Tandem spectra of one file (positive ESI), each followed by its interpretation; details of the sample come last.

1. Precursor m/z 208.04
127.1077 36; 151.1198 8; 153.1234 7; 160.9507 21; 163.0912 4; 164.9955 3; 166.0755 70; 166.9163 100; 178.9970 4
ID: Reads as inorganic or metal-containing ion. A better scan would help confirm this. tR 20.9 min.

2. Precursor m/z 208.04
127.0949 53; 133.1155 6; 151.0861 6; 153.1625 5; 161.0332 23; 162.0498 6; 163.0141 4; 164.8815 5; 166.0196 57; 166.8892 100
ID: Reads as inorganic or metal-containing ion. A better scan would help confirm this. tR 20.6 min.

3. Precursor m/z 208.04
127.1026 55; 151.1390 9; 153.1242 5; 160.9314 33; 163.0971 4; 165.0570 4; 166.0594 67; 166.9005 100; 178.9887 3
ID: Reads as inorganic or metal-containing ion. A better scan would help confirm this. tR 20.3 min.

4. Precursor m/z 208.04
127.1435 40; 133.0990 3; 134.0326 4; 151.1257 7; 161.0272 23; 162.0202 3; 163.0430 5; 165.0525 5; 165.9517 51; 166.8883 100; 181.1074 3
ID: Reads as inorganic or metal-containing ion. A better scan would help confirm this. tR 20.6 min.

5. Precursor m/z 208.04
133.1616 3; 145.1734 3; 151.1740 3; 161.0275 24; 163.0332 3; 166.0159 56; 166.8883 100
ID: Reads as inorganic or metal-containing ion. A better scan would help confirm this. tR 20.6 min.

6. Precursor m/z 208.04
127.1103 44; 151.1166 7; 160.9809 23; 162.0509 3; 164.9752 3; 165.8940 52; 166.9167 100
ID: Reads as inorganic or metal-containing ion. A better scan would help confirm this. tR 20.9 min.

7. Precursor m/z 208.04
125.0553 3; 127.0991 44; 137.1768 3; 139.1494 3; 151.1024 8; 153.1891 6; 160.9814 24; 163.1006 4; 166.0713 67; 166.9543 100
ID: Reads as inorganic or metal-containing ion. A better scan would help confirm this. tR 20.7 min.

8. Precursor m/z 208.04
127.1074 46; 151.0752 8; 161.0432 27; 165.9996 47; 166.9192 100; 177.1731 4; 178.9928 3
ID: Reads as inorganic or metal-containing ion. A better scan would help confirm this. tR 20.5 min.

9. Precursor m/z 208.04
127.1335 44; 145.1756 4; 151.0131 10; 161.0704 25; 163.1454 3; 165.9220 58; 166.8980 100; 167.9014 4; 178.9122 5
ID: Reads as inorganic or metal-containing ion. A better scan would help confirm this. tR 20.6 min.

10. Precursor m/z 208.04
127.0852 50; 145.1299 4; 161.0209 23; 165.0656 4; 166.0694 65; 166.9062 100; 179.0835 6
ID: Reads as inorganic or metal-containing ion. A better scan would help confirm this. tR 20.4 min.

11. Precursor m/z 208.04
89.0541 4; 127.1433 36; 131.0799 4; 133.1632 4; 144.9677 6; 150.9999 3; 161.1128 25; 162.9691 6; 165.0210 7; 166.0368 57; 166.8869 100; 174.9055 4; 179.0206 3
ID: Reads as inorganic or metal-containing ion. A better scan would help confirm this. tR 20.3 min.

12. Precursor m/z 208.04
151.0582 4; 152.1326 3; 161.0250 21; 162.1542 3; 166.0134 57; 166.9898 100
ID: Reads as inorganic or metal-containing ion. A better scan would help confirm this. tR 20.9 min.

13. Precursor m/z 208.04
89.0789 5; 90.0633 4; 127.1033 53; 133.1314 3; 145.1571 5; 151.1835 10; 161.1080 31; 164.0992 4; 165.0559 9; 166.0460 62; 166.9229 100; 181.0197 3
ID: Reads as inorganic or metal-containing ion. A better scan would help confirm this. tR 20.5 min.

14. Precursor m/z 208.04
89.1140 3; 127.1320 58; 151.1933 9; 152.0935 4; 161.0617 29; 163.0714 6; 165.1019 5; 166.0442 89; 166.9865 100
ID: Reads as inorganic or metal-containing ion. A better scan would help confirm this. tR 20.7 min.

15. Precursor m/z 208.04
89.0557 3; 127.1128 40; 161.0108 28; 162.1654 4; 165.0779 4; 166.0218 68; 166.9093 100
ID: Reads as inorganic or metal-containing ion. A better scan would help confirm this. tR 20.5 min.

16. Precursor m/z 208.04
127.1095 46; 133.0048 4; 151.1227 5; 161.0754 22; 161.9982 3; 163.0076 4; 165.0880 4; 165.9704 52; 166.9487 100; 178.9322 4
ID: Reads as inorganic or metal-containing ion. tR 20.6 min.

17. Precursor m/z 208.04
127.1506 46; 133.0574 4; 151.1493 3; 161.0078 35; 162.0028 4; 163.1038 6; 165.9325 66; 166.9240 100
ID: Reads as inorganic or metal-containing ion. A better scan would help confirm this. tR 20.4 min.

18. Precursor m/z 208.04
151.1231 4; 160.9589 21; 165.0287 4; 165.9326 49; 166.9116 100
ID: Reads as inorganic or metal-containing ion. tR 20.5 min.

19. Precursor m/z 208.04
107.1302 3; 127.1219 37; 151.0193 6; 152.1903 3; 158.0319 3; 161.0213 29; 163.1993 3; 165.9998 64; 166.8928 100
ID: Reads as inorganic or metal-containing ion. A better scan would help confirm this. tR 20.4 min.

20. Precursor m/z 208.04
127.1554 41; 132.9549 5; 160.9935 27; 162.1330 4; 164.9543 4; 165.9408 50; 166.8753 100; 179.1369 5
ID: Reads as inorganic or metal-containing ion. tR 20.5 min.

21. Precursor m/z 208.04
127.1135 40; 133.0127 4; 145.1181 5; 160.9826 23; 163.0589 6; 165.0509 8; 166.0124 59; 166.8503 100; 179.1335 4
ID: Reads as inorganic or metal-containing ion. A better scan would help confirm this. tR 20.4 min.

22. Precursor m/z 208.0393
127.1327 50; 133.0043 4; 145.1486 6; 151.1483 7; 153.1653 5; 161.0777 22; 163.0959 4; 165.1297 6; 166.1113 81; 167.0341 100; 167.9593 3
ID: Reads as inorganic or metal-containing ion. A better scan would help confirm this. tR 20.9 min.

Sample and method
Species: Thalassiosira pseudonana
Mass spectrometer: Thermo Scientific LTQ FT Ultra
This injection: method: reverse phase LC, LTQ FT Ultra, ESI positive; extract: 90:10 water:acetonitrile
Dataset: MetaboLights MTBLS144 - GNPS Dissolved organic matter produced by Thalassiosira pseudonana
Keywords: Thalassiosira pseudonana
Repository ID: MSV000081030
